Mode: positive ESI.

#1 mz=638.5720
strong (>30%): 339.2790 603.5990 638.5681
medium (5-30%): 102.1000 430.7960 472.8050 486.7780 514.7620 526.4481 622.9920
Best ion formula, uncertain: C39H76NO5+. Much of the strong signal is not assigned to this ion. RT = 3126 s

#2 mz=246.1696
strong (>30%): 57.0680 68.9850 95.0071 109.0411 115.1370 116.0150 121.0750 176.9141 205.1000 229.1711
Best ion formula, uncertain: C12H24NO4+. Much of the strong signal is not assigned to this ion. RT = 3127 s

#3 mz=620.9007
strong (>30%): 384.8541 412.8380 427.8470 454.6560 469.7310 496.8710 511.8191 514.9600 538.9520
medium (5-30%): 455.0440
Reads as inorganic or metal-containing ion. (p = 0.65). RT = 3127 s

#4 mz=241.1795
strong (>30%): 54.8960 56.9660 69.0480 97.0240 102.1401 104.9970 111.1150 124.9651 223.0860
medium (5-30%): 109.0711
Unknown. RT = 3128 s

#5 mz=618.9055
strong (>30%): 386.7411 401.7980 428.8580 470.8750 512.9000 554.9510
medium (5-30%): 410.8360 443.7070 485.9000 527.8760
Reads as inorganic or metal-containing ion. (p = 0.65). RT = 3130 s

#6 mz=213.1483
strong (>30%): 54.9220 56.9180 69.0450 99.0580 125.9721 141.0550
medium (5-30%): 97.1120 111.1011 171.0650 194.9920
Not annotated. RT = 3131 s

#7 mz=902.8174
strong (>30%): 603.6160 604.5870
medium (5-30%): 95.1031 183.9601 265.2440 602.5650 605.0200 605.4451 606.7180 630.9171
Best ion formula, uncertain: C57H108NO6+. RT = 3133 s

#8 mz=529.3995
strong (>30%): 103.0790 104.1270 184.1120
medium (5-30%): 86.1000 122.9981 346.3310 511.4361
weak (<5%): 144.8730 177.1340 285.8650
Best ion formula, uncertain: C32H53N2O4+. A better scan would help confirm this. RT = 3134 s

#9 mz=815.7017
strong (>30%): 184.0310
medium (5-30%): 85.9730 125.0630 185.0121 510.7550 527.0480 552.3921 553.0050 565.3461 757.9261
Likely the lipid SM 42:1;O2 (C47H95N2O6P, [M+H]+). A better scan would help confirm this. (p = 0.87). RT = 3135 s

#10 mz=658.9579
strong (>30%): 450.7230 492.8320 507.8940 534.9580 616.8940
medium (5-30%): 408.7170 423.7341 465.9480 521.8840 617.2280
Reads as inorganic or metal-containing ion. (p = 0.65). RT = 3135 s

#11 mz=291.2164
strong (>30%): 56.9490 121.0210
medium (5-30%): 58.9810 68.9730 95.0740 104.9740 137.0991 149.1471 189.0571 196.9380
Unassigned. RT = 3136 s

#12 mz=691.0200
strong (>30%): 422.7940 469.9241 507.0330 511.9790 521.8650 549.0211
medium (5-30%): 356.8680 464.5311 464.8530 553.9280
Reads as inorganic or metal-containing ion. (p = 0.65). RT = 3137 s

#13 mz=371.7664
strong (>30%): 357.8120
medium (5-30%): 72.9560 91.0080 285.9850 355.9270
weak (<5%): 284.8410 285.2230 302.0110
Reads as inorganic or metal-containing ion. (p = 0.65). RT = 3137 s

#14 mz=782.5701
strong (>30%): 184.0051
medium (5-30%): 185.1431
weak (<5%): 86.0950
Best ion formula, uncertain: C44H81NO8P+. Much of the strong signal is not assigned to this ion. RT = 3139 s

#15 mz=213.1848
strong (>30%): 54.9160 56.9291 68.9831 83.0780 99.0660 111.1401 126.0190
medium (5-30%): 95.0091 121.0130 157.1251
Best ion formula, uncertain: C13H25O2+. Much of the strong signal is not assigned to this ion. RT = 3142 s

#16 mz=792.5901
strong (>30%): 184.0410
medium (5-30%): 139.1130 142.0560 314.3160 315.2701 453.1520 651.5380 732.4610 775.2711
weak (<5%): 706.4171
Best ion formula, uncertain: C46H83NO7P+. RT = 3143 s

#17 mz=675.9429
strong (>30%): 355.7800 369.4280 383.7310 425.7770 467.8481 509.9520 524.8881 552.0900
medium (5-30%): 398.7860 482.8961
Reads as inorganic or metal-containing ion. (p = 0.65). RT = 3143 s

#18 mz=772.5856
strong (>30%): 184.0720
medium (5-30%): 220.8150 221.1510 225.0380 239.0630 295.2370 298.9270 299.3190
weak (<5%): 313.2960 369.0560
Best ion formula, uncertain: C43H83NO8P+. Class: Glycerophospholipids. (p = 0.81). RT = 3144 s.
Assigned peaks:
  184.0720 C5H15NO4P+

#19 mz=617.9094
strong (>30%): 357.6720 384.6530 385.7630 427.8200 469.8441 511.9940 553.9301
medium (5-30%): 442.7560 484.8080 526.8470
Reads as inorganic or metal-containing ion. (p = 0.65). RT = 3144 s

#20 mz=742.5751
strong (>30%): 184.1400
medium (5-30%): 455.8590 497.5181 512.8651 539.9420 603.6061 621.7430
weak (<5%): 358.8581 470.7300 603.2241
Best ion formula, uncertain: C42H81NO7P+. Much of the strong signal is not assigned to this ion. RT = 3144 s

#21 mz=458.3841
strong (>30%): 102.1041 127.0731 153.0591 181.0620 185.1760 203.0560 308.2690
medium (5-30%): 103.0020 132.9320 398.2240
Best ion formula, uncertain: C26H52NO5+. RT = 3145 s

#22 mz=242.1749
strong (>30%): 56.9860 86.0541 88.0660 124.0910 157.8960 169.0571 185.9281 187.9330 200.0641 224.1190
No confident match or formula. RT = 3146 s

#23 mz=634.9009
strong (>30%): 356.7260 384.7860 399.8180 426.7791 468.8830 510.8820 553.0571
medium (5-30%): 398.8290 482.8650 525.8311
Reads as inorganic or metal-containing ion. (p = 0.65). RT = 3151 s

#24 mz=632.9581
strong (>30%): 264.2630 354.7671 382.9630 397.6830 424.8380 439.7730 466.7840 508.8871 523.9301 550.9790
Reads as inorganic or metal-containing ion. (p = 0.65). RT = 3151 s

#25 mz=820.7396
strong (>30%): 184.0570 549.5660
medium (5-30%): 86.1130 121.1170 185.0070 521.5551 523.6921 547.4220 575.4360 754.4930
Best ion formula, uncertain: C51H98NO6+. Much of the strong signal is not assigned to this ion. RT = 3152 s

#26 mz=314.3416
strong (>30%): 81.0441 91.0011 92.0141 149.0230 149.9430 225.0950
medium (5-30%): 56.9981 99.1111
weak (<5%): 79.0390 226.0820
Best ion formula, uncertain: C20H44NO+. Much of the strong signal is not assigned to this ion. RT = 3152 s

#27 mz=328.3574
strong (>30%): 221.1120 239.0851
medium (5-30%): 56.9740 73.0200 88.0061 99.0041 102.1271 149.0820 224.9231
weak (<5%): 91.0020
Not annotated. RT = 3152 s

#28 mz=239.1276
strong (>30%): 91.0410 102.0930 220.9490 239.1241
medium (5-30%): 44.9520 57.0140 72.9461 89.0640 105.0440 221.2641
Not annotated. RT = 3152 s

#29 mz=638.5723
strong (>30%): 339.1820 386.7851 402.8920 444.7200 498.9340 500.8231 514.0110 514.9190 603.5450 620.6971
Best ion formula, uncertain: C39H76NO5+. Much of the strong signal is not assigned to this ion. RT = 3153 s

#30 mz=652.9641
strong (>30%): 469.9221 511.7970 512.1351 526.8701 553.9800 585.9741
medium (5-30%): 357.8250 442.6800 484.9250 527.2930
Reads as inorganic or metal-containing ion. (p = 0.65). RT = 3154 s

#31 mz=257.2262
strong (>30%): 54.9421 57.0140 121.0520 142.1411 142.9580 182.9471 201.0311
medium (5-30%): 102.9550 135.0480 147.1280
Unassigned. RT = 3155 s

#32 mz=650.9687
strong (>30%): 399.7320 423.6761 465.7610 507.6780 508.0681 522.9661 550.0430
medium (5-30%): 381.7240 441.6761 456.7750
Reads as inorganic or metal-containing ion. (p = 0.65). RT = 3156 s

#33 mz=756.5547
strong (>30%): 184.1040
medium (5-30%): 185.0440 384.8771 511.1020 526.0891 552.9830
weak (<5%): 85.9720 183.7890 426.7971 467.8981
Best ion formula, uncertain: C42H79NO8P+. A better scan would help confirm this. Much of the strong signal is not assigned to this ion. RT = 3157 s

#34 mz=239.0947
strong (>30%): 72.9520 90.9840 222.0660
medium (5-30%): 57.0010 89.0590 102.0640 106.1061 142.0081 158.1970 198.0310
Unknown. RT = 3160 s

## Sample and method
Organism: Homo sapiens
Instrument: Orbitrap Eclipse
Material: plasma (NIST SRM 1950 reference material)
Method: MS/MS in quadrupole linear ion trap
Project: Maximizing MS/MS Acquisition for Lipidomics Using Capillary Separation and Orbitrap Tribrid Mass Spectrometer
Keywords: lipidomics, nanoLC, tribrid instrument
